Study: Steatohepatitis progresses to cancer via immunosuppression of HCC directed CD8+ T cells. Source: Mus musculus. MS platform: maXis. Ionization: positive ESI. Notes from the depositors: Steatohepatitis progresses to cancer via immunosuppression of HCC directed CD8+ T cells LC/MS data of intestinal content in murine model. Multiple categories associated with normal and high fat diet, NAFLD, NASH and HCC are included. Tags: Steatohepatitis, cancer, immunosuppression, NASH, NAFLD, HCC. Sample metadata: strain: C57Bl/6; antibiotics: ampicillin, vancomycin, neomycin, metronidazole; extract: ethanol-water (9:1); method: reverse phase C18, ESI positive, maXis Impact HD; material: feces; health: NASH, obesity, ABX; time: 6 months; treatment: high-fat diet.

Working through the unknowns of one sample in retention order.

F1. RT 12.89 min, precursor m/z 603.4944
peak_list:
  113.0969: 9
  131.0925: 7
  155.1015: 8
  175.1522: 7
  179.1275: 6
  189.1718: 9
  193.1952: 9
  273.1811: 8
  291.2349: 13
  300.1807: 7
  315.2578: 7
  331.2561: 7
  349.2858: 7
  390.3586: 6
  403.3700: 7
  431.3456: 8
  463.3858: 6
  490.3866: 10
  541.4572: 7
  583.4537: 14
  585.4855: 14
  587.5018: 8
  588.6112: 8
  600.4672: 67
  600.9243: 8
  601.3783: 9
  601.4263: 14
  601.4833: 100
Composition C38H67O5+; not identified further. A better scan would help confirm this.

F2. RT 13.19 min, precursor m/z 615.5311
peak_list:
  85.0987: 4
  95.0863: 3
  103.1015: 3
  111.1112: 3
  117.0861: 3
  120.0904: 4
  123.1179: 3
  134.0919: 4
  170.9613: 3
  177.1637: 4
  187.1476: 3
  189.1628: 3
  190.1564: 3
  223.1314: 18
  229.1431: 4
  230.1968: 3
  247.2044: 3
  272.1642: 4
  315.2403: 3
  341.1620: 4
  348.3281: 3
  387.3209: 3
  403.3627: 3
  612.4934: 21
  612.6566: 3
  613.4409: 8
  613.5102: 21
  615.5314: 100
Small ions: 123.1179 C9H15+, 95.0863 C7H11+.

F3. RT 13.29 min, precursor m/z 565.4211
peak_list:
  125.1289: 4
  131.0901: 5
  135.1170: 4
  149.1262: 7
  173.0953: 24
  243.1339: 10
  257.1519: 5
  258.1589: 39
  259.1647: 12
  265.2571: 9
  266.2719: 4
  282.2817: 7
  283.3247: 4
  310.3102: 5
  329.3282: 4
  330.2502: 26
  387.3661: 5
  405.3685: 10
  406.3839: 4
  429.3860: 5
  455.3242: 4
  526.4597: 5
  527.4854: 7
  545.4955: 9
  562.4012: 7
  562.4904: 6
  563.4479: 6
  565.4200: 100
Small ions: 135.1170 C10H15+. Ranked ion formulas (unconfirmed): C32H57N2O6+, score 0.11.

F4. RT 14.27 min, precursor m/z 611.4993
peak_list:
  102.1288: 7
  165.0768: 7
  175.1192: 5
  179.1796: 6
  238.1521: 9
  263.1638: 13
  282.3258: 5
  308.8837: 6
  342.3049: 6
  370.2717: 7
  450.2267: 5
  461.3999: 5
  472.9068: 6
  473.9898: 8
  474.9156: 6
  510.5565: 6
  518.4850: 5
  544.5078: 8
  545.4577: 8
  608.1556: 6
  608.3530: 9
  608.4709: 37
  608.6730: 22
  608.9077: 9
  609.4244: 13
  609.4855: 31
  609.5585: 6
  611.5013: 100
Best ion formula, uncertain: C38H68NaO4+. Another ion of the same compound would help confirm this.

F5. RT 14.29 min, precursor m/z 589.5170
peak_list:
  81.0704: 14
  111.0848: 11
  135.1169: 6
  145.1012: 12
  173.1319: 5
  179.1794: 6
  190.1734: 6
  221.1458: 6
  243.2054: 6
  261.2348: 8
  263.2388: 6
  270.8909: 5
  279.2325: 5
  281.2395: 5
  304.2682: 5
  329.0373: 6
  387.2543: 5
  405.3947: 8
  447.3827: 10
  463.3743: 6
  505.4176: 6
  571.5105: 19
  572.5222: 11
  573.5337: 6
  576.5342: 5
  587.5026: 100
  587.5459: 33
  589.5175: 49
Best ion formula, uncertain: C38H69O4+. A better scan would help confirm this.

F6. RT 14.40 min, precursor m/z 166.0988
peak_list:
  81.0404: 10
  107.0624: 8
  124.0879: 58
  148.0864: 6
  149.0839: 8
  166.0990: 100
Mass differences fit C2H2O to 124.0879. Ranked ion formulas (unconfirmed): C8H12N3O+, score 0.08.

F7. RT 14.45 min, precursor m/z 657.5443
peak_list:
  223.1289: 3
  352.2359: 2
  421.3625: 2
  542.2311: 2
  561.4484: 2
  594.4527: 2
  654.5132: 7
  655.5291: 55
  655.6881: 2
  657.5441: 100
Best ion formula, uncertain: C40H74NaO5+. A better scan would help confirm this.

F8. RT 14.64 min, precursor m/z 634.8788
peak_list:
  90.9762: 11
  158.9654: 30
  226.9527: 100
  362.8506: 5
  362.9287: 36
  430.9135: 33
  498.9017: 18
Reads as inorganic or metal-containing ion.

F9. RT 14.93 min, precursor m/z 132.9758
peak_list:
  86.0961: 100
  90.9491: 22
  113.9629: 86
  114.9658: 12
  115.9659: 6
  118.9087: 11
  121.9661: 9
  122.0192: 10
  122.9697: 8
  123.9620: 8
Reads as inorganic or metal-containing ion. A better scan would help confirm this.
